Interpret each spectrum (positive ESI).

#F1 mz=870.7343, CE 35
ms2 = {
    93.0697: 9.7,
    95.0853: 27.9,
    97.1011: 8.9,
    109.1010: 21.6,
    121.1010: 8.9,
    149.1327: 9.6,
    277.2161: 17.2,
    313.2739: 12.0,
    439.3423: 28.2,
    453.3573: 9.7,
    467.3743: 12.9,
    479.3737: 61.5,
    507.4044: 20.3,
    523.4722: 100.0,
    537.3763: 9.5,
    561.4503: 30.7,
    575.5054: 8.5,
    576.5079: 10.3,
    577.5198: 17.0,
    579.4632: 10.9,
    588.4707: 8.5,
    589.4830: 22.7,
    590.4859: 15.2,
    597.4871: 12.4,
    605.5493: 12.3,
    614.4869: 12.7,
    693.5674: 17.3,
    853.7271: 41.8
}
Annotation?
Small ions: 149.1327 C11H17+, 109.1010 C8H13+, 97.1011 C7H13+, 95.0853 C7H11+, 93.0697 C7H9+. Retention time: 514 s.

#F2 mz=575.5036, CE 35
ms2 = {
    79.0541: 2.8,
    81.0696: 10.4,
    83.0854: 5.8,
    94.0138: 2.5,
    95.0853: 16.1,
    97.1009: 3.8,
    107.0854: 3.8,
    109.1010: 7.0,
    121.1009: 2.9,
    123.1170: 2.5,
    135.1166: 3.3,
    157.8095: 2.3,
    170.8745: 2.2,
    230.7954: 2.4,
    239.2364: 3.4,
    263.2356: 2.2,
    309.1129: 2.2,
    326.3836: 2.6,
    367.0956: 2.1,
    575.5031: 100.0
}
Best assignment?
C37H67O4+; most likely C37H68O5 as [M+H-H2O]+. No structure assigned. Likely class: Glycerolipids. Confidence 0.87. Retention time: 515 s.
Peak formulas, by exact mass: 575.5031 C37H67O4+ (precursor); 263.2356 C18H31O+; 239.2364 C16H31O+; 135.1166 C10H15+; 123.1170 C9H15+; 109.1010 C8H13+; 107.0854 C8H11+; 97.1009 C7H13+; 95.0853 C7H11+; 83.0854 C6H11+; 81.0696 C6H9+; 79.0541 C6H7+

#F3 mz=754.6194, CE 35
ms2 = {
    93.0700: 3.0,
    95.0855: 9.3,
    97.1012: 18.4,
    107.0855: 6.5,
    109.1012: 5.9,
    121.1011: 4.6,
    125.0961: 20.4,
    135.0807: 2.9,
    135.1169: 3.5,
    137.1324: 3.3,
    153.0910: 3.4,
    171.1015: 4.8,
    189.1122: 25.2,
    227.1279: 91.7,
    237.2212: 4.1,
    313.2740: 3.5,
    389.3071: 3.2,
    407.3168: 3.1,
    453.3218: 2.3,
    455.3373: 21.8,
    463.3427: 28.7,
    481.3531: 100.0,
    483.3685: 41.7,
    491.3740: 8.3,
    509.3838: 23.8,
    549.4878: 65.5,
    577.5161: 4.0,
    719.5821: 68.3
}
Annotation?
Best ion formula, uncertain: C44H84NO8+. Retention time: 514 s.
Peak formulas, by exact mass: 719.5821 C44H79O7+ (H2O + NH3 lost); 577.5161 C37H69O4+; 549.4878 C35H65O4+; 509.3838 C30H53O6+; 483.3685 C28H51O6+; 481.3531 C28H49O6+; 455.3373 C26H47O6+; 237.2212 C16H29O+; 227.1279 C12H19O4+; 189.1122 C9H17O4+; 171.1015 C9H15O3+; 125.0961 C8H13O+; 109.1012 C8H13+; 107.0855 C8H11+; 97.1012 C7H13+; 95.0855 C7H11+

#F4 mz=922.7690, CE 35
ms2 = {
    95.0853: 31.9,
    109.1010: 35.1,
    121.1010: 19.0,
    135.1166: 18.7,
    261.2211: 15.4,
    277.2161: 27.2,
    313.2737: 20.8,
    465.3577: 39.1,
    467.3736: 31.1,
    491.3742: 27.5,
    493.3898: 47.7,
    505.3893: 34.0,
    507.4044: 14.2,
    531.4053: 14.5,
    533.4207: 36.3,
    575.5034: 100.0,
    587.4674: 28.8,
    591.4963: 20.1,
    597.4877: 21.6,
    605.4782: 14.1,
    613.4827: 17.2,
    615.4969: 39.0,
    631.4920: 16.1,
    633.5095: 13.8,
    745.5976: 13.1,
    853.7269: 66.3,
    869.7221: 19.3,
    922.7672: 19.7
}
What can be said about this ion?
Small ions: 135.1166 C10H15+, 109.1010 C8H13+, 95.0853 C7H11+. Retention time: 514 s.

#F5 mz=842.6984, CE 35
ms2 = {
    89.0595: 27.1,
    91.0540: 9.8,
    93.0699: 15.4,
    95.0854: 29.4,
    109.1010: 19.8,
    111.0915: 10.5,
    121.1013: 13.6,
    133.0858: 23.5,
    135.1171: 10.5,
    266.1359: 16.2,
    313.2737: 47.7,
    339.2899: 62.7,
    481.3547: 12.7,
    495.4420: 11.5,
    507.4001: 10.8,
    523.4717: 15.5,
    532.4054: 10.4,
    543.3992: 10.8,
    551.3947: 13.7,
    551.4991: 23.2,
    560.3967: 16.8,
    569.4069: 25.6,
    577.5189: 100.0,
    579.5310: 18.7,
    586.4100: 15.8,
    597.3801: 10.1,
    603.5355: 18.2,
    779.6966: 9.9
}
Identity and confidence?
Best ion formula, uncertain: C49H97NO7P+. A better scan would help confirm this. Confidence 0.71. Retention time: 515 s.
Peak formulas, by exact mass: 603.5355 C39H71O4+; 579.5310 C37H71O4+; 577.5189 C37H69O4+; 523.4717 C33H63O4+; 495.4420 C31H59O4+; 339.2899 C21H39O3+; 313.2737 C19H37O3+; 135.1171 C10H15+; 109.1010 C8H13+; 95.0854 C7H11+; 93.0699 C7H9+; 91.0540 C7H7+

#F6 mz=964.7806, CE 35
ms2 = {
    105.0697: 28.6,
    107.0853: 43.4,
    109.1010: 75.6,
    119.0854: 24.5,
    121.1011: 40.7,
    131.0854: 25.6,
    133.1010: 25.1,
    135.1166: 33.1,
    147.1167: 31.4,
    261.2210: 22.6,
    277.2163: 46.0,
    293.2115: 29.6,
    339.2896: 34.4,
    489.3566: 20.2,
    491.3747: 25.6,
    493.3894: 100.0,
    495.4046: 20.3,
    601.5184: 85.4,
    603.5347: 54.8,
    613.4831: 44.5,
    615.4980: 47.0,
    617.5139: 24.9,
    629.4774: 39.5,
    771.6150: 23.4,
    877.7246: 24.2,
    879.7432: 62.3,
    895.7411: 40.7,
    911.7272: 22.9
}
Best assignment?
Best ion formula, uncertain: C57H106NO10+. This ion alone may not settle the call. Confidence 0.55. Retention time: 515 s.
Peak formulas, by exact mass: 617.5139 C39H69O5+; 615.4980 C39H67O5+; 603.5347 C39H71O4+; 601.5184 C39H69O4+; 495.4046 C30H55O5+; 493.3894 C30H53O5+; 489.3566 C30H49O5+; 339.2896 C21H39O3+; 293.2115 C18H29O3+; 277.2163 C18H29O2+; 261.2210 C18H29O+; 147.1167 C11H15+; 135.1166 C10H15+; 131.0854 C10H11+; 119.0854 C9H11+; 109.1010 C8H13+; 107.0853 C8H11+; 105.0697 C8H9+

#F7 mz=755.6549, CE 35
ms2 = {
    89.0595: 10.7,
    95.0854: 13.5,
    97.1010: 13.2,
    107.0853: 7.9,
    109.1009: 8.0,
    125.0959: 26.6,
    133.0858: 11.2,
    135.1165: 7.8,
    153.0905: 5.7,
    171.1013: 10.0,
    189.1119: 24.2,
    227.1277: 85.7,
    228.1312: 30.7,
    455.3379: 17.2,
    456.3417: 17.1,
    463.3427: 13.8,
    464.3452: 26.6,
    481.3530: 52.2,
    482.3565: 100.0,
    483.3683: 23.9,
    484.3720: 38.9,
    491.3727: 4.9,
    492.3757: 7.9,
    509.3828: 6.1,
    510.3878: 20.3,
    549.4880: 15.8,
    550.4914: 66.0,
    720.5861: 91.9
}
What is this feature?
Small ions: 135.1165 C10H15+, 109.1009 C8H13+, 107.0853 C8H11+, 97.1010 C7H13+, 95.0854 C7H11+, 89.0595 C4H9O2+. The spectrum may be mixed. Retention time: 514 s.

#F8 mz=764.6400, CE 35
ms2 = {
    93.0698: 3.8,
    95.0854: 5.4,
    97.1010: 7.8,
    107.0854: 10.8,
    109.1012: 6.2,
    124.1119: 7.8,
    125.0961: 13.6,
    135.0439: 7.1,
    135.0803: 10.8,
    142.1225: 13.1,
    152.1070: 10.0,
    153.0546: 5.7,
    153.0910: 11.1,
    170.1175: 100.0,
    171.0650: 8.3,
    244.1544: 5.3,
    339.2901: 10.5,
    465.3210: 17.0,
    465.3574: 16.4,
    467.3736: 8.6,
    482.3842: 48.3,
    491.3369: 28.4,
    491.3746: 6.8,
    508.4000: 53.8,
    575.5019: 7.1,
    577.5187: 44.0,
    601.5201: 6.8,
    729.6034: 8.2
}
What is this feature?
C46H86NO7+; most likely C46H85NO7 as [M+H]+. No structure assigned. Likely class: Glycerolipids. Confidence 0.82. Retention time: 513 s.
Peak formulas, by exact mass: 729.6034 C46H81O6+ (H2O + NH3 lost); 601.5201 C39H69O4+; 577.5187 C37H69O4+; 575.5019 C37H67O4+; 508.4000 C30H54NO5+; 491.3746 C30H51O5+; 482.3842 C28H52NO5+; 467.3736 C28H51O5+; 465.3574 C28H49O5+; 465.3210 C27H45O6+; 339.2901 C21H39O3+; 244.1544 C12H22NO4+; 171.0650 C8H11O4+; 170.1175 C9H16NO2+; 153.0910 C9H13O2+; 153.0546 C8H9O3+; 152.1070 C9H14NO+; 142.1225 C8H16NO+; 135.0803 C9H11O+; 135.0439 C8H7O2+; 125.0961 C8H13O+; 124.1119 C8H14N+; 109.1012 C8H13+; 107.0854 C8H11+; 97.1010 C7H13+; 95.0854 C7H11+
Possible structures for C46H85NO7 [M+H]+ (probability): CCCCCCCCC=CCCCCCCCC(=O)OC(COC(=O)CCCCCCCCCCCCCCC)COC(=O)CCCCCCCC(N)=O (in silico) 0.08; CCCCCCCCC=CCCCCCCCC(=O)OCC(COC(=O)CCCCCCCCCCCCCCC)OC(=O)CCCCCCCC(N)=O (in silico) 0.05; CCCCCCCCC=CCCCCCCCC(=O)OCC(COC(=O)CCCCCCCC(N)=O)OC(=O)CCCCCCCCCCCCCCC (in silico) 0.03; something else 0.84

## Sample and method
Organism: Homo sapiens
Acquired on: Obitrap ID-X Tribrid
Study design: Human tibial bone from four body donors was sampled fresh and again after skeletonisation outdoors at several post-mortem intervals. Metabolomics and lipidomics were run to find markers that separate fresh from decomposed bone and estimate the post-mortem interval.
Run details: method: reversed-phase C18, positive ESI, lipidomics; material: tibial bone; clinical group: deceased body donor; decomposition stage: Fresh; time: 2-10 days (fresh, pre-placement)
Data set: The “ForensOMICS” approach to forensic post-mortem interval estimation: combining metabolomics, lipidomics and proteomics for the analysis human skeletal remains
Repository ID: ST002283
